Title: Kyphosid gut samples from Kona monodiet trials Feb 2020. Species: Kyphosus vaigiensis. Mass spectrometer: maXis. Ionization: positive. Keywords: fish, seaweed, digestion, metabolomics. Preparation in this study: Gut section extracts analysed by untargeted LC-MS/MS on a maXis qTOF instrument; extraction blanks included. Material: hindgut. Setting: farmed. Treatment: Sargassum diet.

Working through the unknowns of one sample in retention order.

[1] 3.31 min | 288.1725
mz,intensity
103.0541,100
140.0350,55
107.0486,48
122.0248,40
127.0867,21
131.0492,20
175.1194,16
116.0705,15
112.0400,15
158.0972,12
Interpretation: Fragments with one fitting formula: 127.0867 C6H11N2O+, 116.0705 C5H10NO2+, 112.0400 C5H6NO2+, 103.0541 C8H7+. No confident formula. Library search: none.

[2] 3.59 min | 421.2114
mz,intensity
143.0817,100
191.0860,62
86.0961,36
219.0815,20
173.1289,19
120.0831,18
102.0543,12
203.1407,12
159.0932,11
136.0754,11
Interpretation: Fragments with one fitting formula: 143.0817 C6H11N2O2+, 102.0543 C4H8NO2+, 86.0961 C5H12N+. No confident formula. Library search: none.

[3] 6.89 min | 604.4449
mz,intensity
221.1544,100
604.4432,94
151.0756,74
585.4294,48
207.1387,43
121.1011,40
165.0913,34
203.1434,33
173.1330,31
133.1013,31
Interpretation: Tentative composition C40H59O4+. What was isolated is the M+1 isotope of that ion. Confidence 0.84.

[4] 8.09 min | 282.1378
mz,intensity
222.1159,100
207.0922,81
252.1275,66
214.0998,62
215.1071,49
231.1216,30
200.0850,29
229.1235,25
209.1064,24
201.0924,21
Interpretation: Losses from the precursor: C2H4O2 to 222.1159. Formula candidates: C11H24NO5S+, score 0.09. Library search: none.

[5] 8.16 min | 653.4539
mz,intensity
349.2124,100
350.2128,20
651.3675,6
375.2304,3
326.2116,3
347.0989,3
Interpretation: Formula candidates: C39H61N2O6+, score 0.21. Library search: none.

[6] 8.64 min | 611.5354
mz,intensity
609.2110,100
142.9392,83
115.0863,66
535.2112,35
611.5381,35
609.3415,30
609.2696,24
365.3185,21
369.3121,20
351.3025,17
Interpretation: Tentative composition C36H71N2O5+.

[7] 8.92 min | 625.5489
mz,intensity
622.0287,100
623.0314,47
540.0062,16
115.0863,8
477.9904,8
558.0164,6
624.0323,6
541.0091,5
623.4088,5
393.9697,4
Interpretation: The ion is C37H73N2O5+. Much of the strong signal is not assigned to this ion.

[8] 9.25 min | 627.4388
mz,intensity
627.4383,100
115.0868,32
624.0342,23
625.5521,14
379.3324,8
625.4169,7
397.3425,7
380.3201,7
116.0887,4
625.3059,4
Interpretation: Fragments with one fitting formula: 115.0868 C5H11N2O+. No confident formula. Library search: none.
